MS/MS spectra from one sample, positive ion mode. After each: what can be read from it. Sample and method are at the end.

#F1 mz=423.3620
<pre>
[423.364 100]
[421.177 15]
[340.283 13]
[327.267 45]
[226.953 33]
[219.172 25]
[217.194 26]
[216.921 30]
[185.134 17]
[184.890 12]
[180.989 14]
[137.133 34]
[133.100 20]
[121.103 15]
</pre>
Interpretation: Tentative composition C30H47O+. It comes off at 501 s.

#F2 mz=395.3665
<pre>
[395.367 100] (C29H47+ (precursor))
[393.295 5]
[255.212 4]
[213.159 4]
[199.144 4]
[187.147 4]
[173.131 7] (C13H17+)
[161.132 4] (C12H17+)
[159.117 13] (C12H15+)
[147.116 5] (C11H15+)
[145.100 10] (C11H13+)
[133.100 5]
[85.103 5]
[81.070 6] (C6H9+)
</pre>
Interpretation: Tentative composition C29H47+. It comes off at 501 s.

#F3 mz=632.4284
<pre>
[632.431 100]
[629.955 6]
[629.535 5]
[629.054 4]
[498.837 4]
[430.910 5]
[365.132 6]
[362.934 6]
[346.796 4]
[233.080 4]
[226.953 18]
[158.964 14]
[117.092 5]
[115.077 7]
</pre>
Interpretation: Tentative composition C33H63NO8P+. This scan alone may not settle the call. It comes off at 503 s.

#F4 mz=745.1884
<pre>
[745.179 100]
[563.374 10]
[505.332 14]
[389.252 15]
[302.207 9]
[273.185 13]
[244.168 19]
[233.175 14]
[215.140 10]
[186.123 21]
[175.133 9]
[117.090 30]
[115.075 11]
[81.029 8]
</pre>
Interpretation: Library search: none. Candidate ion formulas, none certain: C25H37N4O22+, score 0.10. It comes off at 503 s.

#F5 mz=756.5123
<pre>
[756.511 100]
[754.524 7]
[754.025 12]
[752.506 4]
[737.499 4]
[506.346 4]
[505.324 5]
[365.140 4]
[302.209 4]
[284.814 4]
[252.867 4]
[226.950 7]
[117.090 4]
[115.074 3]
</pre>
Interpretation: Tentative composition C41H75NO9P+. This scan alone may not settle the call. It comes off at 508 s.

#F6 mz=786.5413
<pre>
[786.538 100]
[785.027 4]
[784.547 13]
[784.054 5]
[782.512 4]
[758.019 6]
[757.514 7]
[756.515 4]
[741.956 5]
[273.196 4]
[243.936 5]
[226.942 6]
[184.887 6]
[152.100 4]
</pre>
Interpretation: Tentative composition C46H77NO7P+. This scan alone may not settle the call. It comes off at 508 s.

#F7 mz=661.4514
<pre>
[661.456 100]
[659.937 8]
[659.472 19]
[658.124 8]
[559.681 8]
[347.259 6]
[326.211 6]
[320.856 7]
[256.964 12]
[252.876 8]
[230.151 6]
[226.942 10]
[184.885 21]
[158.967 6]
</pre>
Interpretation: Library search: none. No formula scored well. It comes off at 510 s.

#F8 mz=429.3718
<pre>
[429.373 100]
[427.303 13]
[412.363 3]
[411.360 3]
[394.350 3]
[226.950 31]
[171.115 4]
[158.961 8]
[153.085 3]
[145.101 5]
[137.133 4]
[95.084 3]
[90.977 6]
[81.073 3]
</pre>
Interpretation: Tentative composition C29H49O2+. It comes off at 510 s.

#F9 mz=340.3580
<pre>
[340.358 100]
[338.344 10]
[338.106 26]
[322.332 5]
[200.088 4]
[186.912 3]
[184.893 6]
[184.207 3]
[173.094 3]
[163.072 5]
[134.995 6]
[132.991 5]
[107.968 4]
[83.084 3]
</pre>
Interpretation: Tentative composition C22H46NO+. This scan alone may not settle the call. It comes off at 513 s.

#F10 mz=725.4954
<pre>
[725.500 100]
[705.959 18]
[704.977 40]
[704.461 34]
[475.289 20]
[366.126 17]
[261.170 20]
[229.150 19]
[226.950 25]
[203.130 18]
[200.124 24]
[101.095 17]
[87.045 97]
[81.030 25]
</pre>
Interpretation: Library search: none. No formula scored well. By mass alone: 87.045 C4H7O2+. It comes off at 515 s.

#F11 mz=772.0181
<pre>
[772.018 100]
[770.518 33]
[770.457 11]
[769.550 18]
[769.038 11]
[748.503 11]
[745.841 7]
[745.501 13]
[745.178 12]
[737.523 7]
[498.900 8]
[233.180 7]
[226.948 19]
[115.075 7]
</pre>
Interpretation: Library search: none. No formula scored well. It comes off at 520 s.

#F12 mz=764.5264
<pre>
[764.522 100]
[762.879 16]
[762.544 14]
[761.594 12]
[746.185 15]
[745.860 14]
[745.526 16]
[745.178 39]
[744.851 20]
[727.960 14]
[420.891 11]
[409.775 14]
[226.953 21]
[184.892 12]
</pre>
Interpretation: Tentative composition C43H75NO8P+. This scan alone may not settle the call. It comes off at 528 s.

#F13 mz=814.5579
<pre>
[814.557 100] (C44H81NO10P+ (precursor))
[680.464 6] (C38H67NO7P+)
[679.469 9] (C39H68O7P+)
[563.369 9] (C29H56O8P+)
[561.369 6]
[505.335 14]
[338.110 7]
[337.106 26] (C20H17O5+)
[244.164 6]
[226.954 7]
[184.891 5]
[175.131 10]
[117.091 8] (C6H13O2+)
[99.082 9]
</pre>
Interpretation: Tentative composition C44H81NO10P+. It comes off at 529 s.

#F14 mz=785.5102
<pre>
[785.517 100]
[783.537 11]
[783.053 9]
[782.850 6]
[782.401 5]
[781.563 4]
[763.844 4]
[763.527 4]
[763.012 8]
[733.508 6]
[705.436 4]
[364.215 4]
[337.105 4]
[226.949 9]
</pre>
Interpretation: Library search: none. No formula scored well. It comes off at 529 s.

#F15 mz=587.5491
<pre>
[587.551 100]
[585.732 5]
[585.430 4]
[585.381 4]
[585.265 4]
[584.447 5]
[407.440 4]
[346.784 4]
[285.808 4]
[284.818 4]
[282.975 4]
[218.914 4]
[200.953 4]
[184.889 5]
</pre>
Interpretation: Tentative composition C36H72N2NaO2+. This ion alone may not settle the call. It comes off at 534 s.

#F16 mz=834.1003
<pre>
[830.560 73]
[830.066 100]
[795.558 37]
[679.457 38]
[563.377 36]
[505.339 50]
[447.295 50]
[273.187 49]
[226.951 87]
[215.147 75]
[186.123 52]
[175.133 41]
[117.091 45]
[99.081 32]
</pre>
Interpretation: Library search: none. No formula scored well. By mass alone: 99.081 C6H11O+. It comes off at 538 s.

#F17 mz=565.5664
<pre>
[565.569 100]
[563.371 6]
[430.920 6]
[362.933 6]
[327.337 15] (C20H43N2O+)
[311.314 10]
[310.311 54] (C20H40NO+)
[309.329 12]
[299.308 13]
[283.280 16]
[282.278 56] (C18H36NO+)
[281.297 15]
[226.950 16]
[158.963 8]
</pre>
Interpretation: [M+H]+ of C36H72N2O2; probably N-[2-(hexadecanoylamino)ethyl]octadecanamide, CCCCCCCCCCCCCCCCCC(=O)NCCNC(=O)CCCCCCCCCCCCCCC or a near isomer. It comes off at 539 s.
Chance of each structure for C36H72N2O2 [M+H]+: N-[2-(hexadecanoylamino)ethyl]octadecanamide, CCCCCCCCCCCCCCCCCC(=O)NCCNC(=O)CCCCCCCCCCCCCCC: 0.75; not listed: 0.25

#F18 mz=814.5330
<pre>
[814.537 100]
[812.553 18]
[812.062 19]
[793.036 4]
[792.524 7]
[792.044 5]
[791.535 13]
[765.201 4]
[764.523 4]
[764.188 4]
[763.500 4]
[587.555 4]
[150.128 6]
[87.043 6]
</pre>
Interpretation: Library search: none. No formula scored well. By mass alone: 150.128 C10H16N+, 87.043 C4H7O2+. It comes off at 539 s.

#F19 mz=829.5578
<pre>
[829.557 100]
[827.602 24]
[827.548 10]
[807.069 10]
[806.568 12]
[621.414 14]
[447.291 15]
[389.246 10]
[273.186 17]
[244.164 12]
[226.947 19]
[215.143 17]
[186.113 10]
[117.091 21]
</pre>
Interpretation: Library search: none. No formula scored well. By mass alone: 117.091 C6H13O2+. It comes off at 539 s.

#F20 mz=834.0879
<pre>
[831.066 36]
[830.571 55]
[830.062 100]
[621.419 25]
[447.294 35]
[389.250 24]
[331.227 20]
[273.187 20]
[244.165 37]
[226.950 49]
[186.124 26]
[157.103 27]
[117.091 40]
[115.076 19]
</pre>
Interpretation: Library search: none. No formula scored well. By mass alone: 117.091 C6H13O2+, 115.076 C6H11O2+. It comes off at 539 s.

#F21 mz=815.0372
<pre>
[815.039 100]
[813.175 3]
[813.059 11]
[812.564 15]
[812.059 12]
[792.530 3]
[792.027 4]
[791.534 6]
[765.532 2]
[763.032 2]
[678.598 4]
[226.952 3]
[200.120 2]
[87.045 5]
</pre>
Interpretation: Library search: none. No formula scored well. By mass alone: 87.045 C4H7O2+. It comes off at 539 s.

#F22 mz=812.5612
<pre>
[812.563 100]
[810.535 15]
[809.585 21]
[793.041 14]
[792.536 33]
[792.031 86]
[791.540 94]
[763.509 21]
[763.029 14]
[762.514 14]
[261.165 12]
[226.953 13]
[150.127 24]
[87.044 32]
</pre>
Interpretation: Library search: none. No formula scored well. By mass alone: 150.127 C10H16N+, 87.044 C4H7O2+. It comes off at 542 s.

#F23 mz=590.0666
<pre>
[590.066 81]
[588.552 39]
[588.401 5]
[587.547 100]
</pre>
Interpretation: Reads as inorganic or metal-containing ion. This scan alone may not settle the call. It comes off at 544 s.

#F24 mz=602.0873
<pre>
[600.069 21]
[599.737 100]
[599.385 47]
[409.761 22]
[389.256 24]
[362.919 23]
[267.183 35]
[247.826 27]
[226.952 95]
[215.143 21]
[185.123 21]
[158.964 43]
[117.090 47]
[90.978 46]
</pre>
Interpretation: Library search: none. No formula scored well. It comes off at 559 s.

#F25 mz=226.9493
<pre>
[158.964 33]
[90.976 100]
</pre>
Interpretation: Reads as inorganic or metal-containing ion. This scan alone may not settle the call. It comes off at 561 s.

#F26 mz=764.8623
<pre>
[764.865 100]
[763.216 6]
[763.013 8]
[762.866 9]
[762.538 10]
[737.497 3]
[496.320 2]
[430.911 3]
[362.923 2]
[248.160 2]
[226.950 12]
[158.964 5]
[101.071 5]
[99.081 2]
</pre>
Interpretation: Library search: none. No formula scored well. By mass alone: 101.071 C4H9N2O+, 99.081 C6H11O+. It comes off at 564 s.

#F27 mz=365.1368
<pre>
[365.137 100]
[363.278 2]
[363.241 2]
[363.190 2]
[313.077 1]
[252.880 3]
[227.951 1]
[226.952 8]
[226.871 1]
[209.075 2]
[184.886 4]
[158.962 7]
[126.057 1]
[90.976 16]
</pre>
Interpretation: Tentative composition C20H22NaO5+. This scan alone may not settle the call. It comes off at 566 s.

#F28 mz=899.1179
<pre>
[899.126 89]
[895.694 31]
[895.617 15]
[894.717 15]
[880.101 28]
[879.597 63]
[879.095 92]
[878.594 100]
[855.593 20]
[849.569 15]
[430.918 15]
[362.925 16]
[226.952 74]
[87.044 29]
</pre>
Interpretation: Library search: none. No formula scored well. By mass alone: 87.044 C4H7O2+. It comes off at 570 s.

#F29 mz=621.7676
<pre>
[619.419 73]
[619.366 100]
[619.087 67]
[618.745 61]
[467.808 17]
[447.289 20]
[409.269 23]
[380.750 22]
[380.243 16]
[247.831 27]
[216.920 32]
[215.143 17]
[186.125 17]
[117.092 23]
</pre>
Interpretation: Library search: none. No formula scored well. By mass alone: 117.092 C6H13O2+. It comes off at 572 s.

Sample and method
Organism: Homo sapiens
Instrument: maXis
Sample metadata: material: feces
Study: Danone fermentation study
Accession: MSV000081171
